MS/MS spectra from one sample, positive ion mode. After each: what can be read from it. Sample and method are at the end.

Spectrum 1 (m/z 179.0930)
137.082 100 C6H9N4+
95.060 15 C5H7N2+
179.092 9 C8H11N4O+ (precursor)
161.096 5
133.101 5
120.056 3
110.071 2
161.082 2
Interpretation: Likely formula C8H10N4O ([M+H]+, ion C8H11N4O+). Observed at 0.3 min.

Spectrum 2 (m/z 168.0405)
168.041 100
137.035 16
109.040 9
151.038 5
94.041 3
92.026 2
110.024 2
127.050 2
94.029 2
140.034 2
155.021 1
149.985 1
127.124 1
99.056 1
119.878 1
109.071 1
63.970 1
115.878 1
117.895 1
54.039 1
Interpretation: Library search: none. No confident formula. Low-mass fragments fit 140.034 C6H6NO3+, 110.024 C5H4NO2+, 109.040 C5H5N2O+, 94.029 C5H4NO+. Observed at 0.4 min.

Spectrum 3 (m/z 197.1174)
179.107 100 C11H15O2+
197.118 70 C11H17O3+ (precursor)
155.093 47
135.117 41 C10H15+
113.082 32
107.085 29 C8H11+
161.096 28 C11H13O+
179.093 27
137.082 25
133.101 25 C10H13+
169.101 9
137.096 8 C9H13O+
93.070 6 C7H9+
138.067 6
151.076 6 C9H11O2+
153.055 6 C8H9O3+
151.112 5 C10H15O+
123.044 5 C7H7O2+
180.159 5
83.047 5
54.921 5
137.060 5 C8H9O2+
162.152 5
91.921 5
84.094 5
61.911 4
124.160 4
Interpretation: Likely Loliolide, CC1(C)CC(O)CC2(C)OC(=O)C=C12 or a close isomer (C11H16O3, [M+H]+). Observed at 0.5 min.
Ranked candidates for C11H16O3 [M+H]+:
  Loliolide, CC1(C)CC(O)CC2(C)OC(=O)C=C12: 44%
  none of these: 56%

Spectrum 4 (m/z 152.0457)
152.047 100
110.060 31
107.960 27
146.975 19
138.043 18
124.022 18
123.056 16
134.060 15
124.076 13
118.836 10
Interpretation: Ion formula C6H6N3O2+; adduct and structure open. This scan alone may not settle the call. Observed at 0.6 min.

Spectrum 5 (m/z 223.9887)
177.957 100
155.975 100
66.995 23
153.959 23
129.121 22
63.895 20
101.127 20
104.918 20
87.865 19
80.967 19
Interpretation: Reads as inorganic or metal-containing ion. Observed at 0.6 min.

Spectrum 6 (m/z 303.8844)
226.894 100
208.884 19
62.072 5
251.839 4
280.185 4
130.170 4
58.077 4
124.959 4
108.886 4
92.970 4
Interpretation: Reads as inorganic or metal-containing ion. Observed at 0.6 min.

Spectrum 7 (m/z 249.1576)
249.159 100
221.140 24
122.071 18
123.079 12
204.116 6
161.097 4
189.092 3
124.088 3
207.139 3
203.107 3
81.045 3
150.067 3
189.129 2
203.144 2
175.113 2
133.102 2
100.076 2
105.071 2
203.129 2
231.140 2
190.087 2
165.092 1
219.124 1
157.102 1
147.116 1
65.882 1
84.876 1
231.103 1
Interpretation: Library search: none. No confident formula. Low-mass fragments fit 100.076 C5H10NO+, 81.045 C4H5N2+. Observed at 0.6 min.

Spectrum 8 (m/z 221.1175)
221.118 100 C13H17O3+ (precursor)
179.107 91 C11H15O2+
165.055 85 C9H9O3+
203.107 22 C13H15O2+
175.113 19 C12H15O+
161.097 17 C11H13O+
149.024 17 C8H5O3+
193.123 13 C12H17O2+
137.060 12 C8H9O2+
163.040 11 C9H7O3+
133.102 11 C10H13+
175.075 10 C11H11O2+
147.081 9 C10H11O+
161.133 8
122.072 8
203.070 8
193.101 7
123.080 7 C8H11O+
193.085 7 C11H13O3+
147.117 6 C11H15+
165.092 5 C10H13O2+
151.076 5
175.149 5
119.086 4 C9H11+
211.056 4
104.949 4
135.081 4 C9H11O+
161.060 4 C10H9O2+
Interpretation: Likely formula C13H16O3 ([M+H]+, ion C13H17O3+). Observed at 0.6 min.

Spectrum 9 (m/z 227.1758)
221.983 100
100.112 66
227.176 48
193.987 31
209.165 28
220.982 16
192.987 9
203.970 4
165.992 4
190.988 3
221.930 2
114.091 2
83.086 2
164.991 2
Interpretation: Ion formula C12H23N2O2+; adduct and structure open. This scan alone may not settle the call. Observed at 0.6 min.

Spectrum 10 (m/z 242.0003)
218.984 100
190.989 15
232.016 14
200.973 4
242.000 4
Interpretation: Reads as inorganic or metal-containing ion. Observed at 0.6 min.

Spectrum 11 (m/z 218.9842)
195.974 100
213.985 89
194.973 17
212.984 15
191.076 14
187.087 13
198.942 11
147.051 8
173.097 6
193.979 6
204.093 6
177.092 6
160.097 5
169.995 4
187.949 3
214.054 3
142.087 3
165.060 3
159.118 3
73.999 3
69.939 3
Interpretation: Reads as inorganic or metal-containing ion. Observed at 0.7 min.

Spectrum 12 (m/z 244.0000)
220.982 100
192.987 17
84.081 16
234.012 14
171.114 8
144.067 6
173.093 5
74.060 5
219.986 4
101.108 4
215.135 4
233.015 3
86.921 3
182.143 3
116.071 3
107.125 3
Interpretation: Reads as inorganic or metal-containing ion. Observed at 0.7 min.

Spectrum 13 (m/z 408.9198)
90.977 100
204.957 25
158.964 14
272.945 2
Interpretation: Reads as inorganic or metal-containing ion. Observed at 0.7 min.

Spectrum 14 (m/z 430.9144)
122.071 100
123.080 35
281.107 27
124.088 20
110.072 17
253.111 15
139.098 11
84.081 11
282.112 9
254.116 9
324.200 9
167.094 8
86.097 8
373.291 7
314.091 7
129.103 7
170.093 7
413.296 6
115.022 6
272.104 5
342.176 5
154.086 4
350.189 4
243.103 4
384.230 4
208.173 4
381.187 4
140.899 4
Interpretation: Likely salt cluster ion: C6H6O12Na7+. This scan alone may not settle the call. Observed at 0.8 min.

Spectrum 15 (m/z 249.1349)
249.135 100 C12H17N4O2+ (precursor)
221.140 60
122.071 50 C6H8N3+
123.079 21 C6H9N3+•
204.114 17 C11H14N3O+
124.087 9 C6H10N3+
150.066 9 C7H8N3O+
81.044 8 C4H5N2+
219.124 4 C11H15N4O+
100.076 4 C5H10NO+
161.096 4
203.107 3
175.112 3
164.105 3
189.091 3
189.127 3
137.082 2
133.102 2
140.082 2
165.055 2
163.086 2
151.075 2
175.077 2
207.136 2
165.090 2
176.118 1
149.095 1
185.021 1
Interpretation: Likely formula C12H16N4O2 ([M+H]+, ion C12H17N4O2+). Likely class: Diazines. Observed at 1.0 min.
Ranked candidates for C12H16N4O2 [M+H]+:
  CC(=CC=CO)N(C=O)Cc1cnc(C)nc1N (in silico): 13%
  none of these: 87%

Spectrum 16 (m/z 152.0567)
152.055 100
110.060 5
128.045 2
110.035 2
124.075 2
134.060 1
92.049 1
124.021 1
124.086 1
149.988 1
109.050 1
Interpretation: Ion formula C5H6N5O+; adduct and structure open. Observed at 1.0 min.

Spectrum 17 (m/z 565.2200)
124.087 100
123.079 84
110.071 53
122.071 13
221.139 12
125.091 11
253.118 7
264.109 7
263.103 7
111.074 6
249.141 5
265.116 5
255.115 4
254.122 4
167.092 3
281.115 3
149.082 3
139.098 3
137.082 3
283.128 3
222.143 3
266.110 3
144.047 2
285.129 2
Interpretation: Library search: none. No confident formula. Low-mass fragments fit 124.087 C6H10N3+, 122.071 C6H8N3+, 110.071 C5H8N3+. Observed at 1.1 min.

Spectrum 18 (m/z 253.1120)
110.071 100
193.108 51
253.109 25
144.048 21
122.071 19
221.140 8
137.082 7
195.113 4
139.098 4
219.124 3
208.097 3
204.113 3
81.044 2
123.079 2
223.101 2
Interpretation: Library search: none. Formula candidates: C11H17N4OS+ (88% of fragment height). Top candidate: [M+H]+ of C11H16N4OS. Under C11H17N4OS+: fragments: 193.108 C9H13N4O+, 144.048 C6H10NOS+, 137.082 C6H9N4+, 122.071 C6H8N3+, 110.071 C5H8N3+. Observed at 1.1 min.

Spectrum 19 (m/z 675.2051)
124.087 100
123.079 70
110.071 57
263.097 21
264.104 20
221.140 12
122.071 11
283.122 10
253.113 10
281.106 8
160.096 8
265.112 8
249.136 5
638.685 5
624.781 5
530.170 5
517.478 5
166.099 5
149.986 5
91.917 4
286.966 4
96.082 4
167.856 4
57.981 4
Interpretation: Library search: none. No confident formula. Low-mass fragments fit 124.087 C6H10N3+, 122.071 C6H8N3+, 110.071 C5H8N3+. Observed at 1.1 min.

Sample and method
Source given for the study: environmental samples
MS platform: Q Exactive
Preparation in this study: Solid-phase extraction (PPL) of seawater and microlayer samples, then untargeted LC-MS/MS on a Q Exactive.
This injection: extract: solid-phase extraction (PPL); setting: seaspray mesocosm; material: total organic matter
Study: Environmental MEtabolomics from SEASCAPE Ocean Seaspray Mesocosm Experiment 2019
